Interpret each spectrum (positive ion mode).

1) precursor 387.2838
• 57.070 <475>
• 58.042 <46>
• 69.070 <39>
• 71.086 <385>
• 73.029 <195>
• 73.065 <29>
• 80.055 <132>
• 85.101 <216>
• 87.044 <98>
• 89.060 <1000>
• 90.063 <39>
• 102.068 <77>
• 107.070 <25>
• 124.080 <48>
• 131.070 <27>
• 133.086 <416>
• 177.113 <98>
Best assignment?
Low-mass fragments fit 133.086 C6H13O3+, 89.060 C4H9O2+, 87.044 C4H7O2+, 85.101 C6H13+, 73.029 C3H5O2+, 71.086 C5H11+, 57.070 C4H9+. Commonly read as 133.086 (polyethylene glycol unit), 89.060 (polyethylene glycol unit), though other structures fit. Ranked ion formulas (unconfirmed): C20H39N2O5+ 0.23. Retention 7.1 min.

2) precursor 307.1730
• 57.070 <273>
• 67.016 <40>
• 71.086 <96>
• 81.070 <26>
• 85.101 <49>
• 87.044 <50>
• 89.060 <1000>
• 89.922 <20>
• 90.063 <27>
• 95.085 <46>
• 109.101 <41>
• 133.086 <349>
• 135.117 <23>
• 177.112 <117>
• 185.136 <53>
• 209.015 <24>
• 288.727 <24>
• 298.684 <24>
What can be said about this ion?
Low-mass fragments fit 89.060 C4H9O2+, 71.086 C5H11+, 57.070 C4H9+. Commonly read as 89.060 (polyethylene glycol unit), though other structures fit. Retention 7.2 min.

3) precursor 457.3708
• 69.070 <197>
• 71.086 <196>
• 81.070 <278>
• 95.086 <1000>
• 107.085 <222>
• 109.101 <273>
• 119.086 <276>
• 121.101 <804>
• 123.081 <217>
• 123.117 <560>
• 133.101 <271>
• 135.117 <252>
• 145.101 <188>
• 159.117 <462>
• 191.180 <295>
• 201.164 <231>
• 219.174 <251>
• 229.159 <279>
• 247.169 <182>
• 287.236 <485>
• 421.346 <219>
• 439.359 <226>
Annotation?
Ranked ion formulas (unconfirmed): C27H53O3S+ 0.54. Top candidate: [M+H]+ of C27H52O3S. If C27H53O3S+: peaks explained: 439.359 C27H51O2S+, 219.174 C15H23O+, 201.164 C15H21+, 191.180 C14H23+, 159.117 C12H15+, 145.101 C11H13+, 135.117 C10H15+, 133.101 C10H13+, 123.117 C9H15+, 121.101 C9H13+, 119.086 C9H11+, 109.101 C8H13+, 107.085 C8H11+, 95.086 C7H11+, 81.070 C6H9+, 71.086 C5H11+, 69.070 C5H9+. Retention 7.7 min.

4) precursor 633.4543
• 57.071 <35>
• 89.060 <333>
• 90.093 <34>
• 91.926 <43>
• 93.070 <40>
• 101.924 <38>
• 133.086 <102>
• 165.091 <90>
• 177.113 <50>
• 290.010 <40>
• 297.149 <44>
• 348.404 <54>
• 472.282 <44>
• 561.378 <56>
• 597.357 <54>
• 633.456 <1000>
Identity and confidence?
[M+Na]+ of C32H66O10; a weak lead is CCCCCCCCCCCCCCOCCOCCOCCOCCOCCOCCOCCOCCOCCO or something close to it. Retention 7.8 min.
Peaks:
57.071 C4H9+
89.060 C4H9O2+
93.070 C7H9+
133.086 C6H13O3+
165.091 C10H13O2+
177.113 C8H17O4+
633.456 precursor
Candidates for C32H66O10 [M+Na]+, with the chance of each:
CCCCCCCCCCCCCCOCCOCCOCCOCCOCCOCCOCCOCCOCCO, p=0.66
not listed, p=0.34

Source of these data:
Acquired on: Q Exactive
Run type: blank
Method: C18 RP-UHPLC Q Exactive positive
Study: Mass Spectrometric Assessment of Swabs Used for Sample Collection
Tags: Swab, metabolomics, GNPS, feces
Accession: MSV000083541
